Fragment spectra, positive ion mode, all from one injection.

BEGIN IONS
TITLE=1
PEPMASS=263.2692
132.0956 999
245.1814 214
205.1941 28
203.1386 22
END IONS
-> Best ion formula, uncertain: C14H35N2O2+. This scan alone may not settle the call. Some main peaks are unassigned, so the spectrum may be mixed. Retention time: 931 s.

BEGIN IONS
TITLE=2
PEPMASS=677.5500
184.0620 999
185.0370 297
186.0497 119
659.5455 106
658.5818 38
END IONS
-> Best ion formula, uncertain: C37H76N2O6P+. What was isolated is the M+2 isotope of that ion. Retention time: 960 s.

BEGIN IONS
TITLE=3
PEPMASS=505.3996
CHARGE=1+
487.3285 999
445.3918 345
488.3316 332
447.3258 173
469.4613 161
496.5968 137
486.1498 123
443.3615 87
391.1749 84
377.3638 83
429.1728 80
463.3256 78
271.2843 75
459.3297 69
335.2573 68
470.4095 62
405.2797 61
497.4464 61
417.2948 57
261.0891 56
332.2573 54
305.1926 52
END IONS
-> Best ion formula, uncertain: C30H53N2O4+. This scan alone may not settle the call. Retention time: 934 s.

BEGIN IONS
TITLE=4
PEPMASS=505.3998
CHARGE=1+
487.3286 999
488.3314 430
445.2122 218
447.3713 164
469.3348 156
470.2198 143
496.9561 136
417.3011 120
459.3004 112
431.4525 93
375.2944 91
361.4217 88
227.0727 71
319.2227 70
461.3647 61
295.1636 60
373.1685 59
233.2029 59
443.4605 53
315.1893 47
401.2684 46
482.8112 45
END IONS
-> Best ion formula, uncertain: C30H53N2O4+. This scan alone may not settle the call. Retention time: 974 s.

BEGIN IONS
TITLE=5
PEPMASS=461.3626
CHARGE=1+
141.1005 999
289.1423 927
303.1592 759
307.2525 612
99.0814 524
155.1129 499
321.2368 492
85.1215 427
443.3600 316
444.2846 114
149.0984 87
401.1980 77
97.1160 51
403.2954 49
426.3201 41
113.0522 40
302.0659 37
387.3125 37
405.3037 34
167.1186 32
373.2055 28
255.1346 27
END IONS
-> Best ion formula, uncertain: C29H49O4+. This scan alone may not settle the call. Some main peaks are unassigned, so the spectrum may be mixed. Retention time: 974 s.

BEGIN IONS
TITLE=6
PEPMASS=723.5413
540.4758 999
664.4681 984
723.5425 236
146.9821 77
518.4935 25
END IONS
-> A weak lead: SM 34:2;O2, C39H77N2O6P, [M+Na]+. Confidence 0.55. Retention time: 992 s.
Annotated peaks: 723.5425 = C39H77N2NaO6P+ (precursor) | 664.4681 = C36H68NNaO6P+ | 146.9821 = C2H5NaO4P+

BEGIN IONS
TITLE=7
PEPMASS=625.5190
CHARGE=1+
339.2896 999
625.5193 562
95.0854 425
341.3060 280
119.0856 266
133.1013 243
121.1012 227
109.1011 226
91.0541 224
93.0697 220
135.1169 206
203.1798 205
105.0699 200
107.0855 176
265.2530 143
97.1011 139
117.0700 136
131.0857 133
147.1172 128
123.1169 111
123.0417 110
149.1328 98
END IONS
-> Best ion formula, uncertain: C41H69O4+. Confidence 0.76. Retention time: 941 s.
Annotated peaks: 625.5193 = C41H69O4+ (precursor) | 341.3060 = C21H41O3+ | 339.2896 = C21H39O3+ | 265.2530 = C18H33O+ | 203.1798 = C15H23+ | 149.1328 = C11H17+ | 147.1172 = C11H15+ | 135.1169 = C10H15+ | 133.1013 = C10H13+ | 131.0857 = C10H11+ | 123.1169 = C9H15+ | 121.1012 = C9H13+ | 119.0856 = C9H11+ | 117.0700 = C9H9+ | 109.1011 = C8H13+ | 107.0855 = C8H11+ | 105.0699 = C8H9+ | 97.1011 = C7H13+ | 95.0854 = C7H11+ | 93.0697 = C7H9+ | 91.0541 = C7H7+

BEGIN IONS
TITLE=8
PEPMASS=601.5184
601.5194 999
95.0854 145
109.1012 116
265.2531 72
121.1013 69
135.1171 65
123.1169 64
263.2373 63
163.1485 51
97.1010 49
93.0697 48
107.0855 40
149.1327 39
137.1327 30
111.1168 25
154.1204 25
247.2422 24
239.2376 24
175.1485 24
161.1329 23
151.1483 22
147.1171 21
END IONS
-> Likely formula C39H70O5 ([M+H-H2O]+, ion C39H69O4+). Confidence 0.83. Retention time: 938 s.
Annotated peaks: 601.5194 = C39H69O4+ (precursor) | 265.2531 = C18H33O+ | 263.2373 = C18H31O+ | 247.2422 = C18H31+ | 239.2376 = C16H31O+ | 175.1485 = C13H19+ | 163.1485 = C12H19+ | 161.1329 = C12H17+ | 151.1483 = C11H19+ | 149.1327 = C11H17+ | 147.1171 = C11H15+ | 137.1327 = C10H17+ | 135.1171 = C10H15+ | 123.1169 = C9H15+ | 121.1013 = C9H13+ | 111.1168 = C8H15+ | 109.1012 = C8H13+ | 107.0855 = C8H11+ | 97.1010 = C7H13+ | 95.0854 = C7H11+ | 93.0697 = C7H9+

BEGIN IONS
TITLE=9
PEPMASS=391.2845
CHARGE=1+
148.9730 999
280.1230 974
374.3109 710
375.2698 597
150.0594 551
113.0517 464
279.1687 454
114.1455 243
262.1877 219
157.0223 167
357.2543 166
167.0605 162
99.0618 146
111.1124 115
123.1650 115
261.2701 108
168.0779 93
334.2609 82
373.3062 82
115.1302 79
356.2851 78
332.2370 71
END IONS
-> Best ion formula, uncertain: C24H39O4+. This scan alone may not settle the call. Some main peaks are unassigned, so the spectrum may be mixed. Retention time: 943 s.

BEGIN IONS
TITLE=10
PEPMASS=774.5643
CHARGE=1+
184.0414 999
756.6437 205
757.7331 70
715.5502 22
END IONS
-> Best ion formula, uncertain: C42H81NO9P+. Some main peaks are unassigned, so the spectrum may be mixed. Retention time: 1008 s.

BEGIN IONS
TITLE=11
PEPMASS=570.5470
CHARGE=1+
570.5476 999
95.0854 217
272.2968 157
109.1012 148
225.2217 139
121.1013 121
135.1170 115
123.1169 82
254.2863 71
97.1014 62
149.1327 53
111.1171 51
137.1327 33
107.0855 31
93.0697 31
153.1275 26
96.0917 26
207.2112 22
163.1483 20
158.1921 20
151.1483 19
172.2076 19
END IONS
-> Small ions: 163.1483 C12H19+, 153.1275 C10H17O+, 151.1483 C11H19+, 149.1327 C11H17+, 137.1327 C10H17+, 135.1170 C10H15+, 123.1169 C9H15+, 121.1013 C9H13+, 111.1171 C8H15+, 109.1012 C8H13+, 107.0855 C8H11+, 97.1014 C7H13+, 95.0854 C7H11+, 93.0697 C7H9+. Retention time: 951 s.

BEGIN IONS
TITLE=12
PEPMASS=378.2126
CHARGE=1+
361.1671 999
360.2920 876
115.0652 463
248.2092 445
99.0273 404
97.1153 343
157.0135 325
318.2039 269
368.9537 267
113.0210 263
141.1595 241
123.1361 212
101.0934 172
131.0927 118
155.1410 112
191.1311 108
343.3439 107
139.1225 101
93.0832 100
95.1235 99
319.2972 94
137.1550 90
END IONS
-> Small ions: 157.0135 C6H5O5+, 139.1225 C8H15N2+. Retention time: 986 s.

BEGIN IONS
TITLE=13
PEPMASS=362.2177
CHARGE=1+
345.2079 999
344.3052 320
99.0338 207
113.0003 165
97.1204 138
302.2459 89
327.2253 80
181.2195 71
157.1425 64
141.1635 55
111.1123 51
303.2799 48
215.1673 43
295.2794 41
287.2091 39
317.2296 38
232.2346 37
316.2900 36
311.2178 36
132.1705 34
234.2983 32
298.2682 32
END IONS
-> The ion is C17H32NO7+. This scan alone may not settle the call. Retention time: 970 s.

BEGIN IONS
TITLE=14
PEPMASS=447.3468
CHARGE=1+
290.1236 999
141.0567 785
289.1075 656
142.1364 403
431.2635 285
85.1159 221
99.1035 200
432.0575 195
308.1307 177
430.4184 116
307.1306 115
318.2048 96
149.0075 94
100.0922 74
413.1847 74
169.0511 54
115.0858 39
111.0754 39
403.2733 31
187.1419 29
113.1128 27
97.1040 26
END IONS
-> Best ion formula, uncertain: C28H47O4+. This scan alone may not settle the call. Some main peaks are unassigned, so the spectrum may be mixed. Retention time: 987 s.

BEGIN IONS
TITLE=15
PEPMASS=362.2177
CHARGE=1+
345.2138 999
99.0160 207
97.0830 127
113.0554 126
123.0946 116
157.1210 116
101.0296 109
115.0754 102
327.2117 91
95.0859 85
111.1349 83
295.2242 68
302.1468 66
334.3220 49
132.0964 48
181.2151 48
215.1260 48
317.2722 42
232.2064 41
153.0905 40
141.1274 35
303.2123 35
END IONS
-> The ion is C17H32NO7+. This scan alone may not settle the call. Confidence 0.95. Retention time: 1005 s.
Annotated peaks: 232.2064 = C16H26N+ | 153.0905 = C9H13O2+ | 115.0754 = C6H11O2+ | 95.0859 = C7H11+

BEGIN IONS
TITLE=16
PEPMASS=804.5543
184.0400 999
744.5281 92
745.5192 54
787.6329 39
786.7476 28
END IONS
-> Likely formula C46H78NO8P ([M+H]+, ion C46H79NO8P+). Class: Glycerophospholipids. This scan alone may not settle the call. Confidence 0.80. Retention time: 1004 s.
Annotated peaks: 745.5192 = C44H74O7P+ | 184.0400 = C11H6NO2+

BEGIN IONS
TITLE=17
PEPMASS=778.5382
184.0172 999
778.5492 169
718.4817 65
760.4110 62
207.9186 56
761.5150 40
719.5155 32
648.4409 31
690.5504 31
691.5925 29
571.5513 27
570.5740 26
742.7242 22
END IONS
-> Best ion formula, uncertain: C44H77NO8P+. This scan alone may not settle the call. Retention time: 978 s.

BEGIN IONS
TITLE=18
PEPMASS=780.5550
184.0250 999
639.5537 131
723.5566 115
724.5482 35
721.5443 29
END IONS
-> Probably PC 36:5, C44H78NO8P, as [M+H]+. This scan alone may not settle the call. Confidence 0.74. Retention time: 985 s.
Annotated peaks: 723.5566 = C42H78NO6P+• | 184.0250 = C7H6NO5+

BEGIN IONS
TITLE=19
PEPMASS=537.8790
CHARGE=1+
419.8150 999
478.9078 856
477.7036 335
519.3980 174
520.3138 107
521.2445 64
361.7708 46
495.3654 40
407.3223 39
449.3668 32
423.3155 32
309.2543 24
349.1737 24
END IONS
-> Reads as inorganic or metal-containing ion. This scan alone may not settle the call. Confidence 0.78. Retention time: 981 s.

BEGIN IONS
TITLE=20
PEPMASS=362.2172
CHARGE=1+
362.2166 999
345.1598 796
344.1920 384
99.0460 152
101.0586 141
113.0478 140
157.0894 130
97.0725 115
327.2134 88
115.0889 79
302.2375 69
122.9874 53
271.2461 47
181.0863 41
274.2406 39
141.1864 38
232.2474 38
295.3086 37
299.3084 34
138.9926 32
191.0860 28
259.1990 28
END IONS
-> The ion is C17H32NO7+. This scan alone may not settle the call. Retention time: 937 s.

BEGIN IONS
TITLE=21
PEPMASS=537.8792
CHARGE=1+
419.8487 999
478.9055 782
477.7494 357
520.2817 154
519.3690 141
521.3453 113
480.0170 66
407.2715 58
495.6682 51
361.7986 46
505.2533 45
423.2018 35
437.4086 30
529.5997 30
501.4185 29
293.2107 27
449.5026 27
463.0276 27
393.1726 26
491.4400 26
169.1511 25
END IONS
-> Reads as inorganic or metal-containing ion. Confidence 0.80. Retention time: 1001 s.

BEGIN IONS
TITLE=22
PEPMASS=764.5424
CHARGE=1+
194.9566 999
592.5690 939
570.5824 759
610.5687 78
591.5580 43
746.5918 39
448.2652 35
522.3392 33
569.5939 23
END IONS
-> Best ion formula, uncertain: C40H79NO10P+. This scan alone may not settle the call. Confidence 0.71. Retention time: 964 s.
Annotated peaks: 592.5690 = C38H74NO3+ | 570.5824 = C36H76NO3+ | 194.9566 = C3H2NO7P+•

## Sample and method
Acquired on: LTQ Velos ETD
Method: LC-MS/MS lipidomics positive mode
Run type: pooled QC
Dataset: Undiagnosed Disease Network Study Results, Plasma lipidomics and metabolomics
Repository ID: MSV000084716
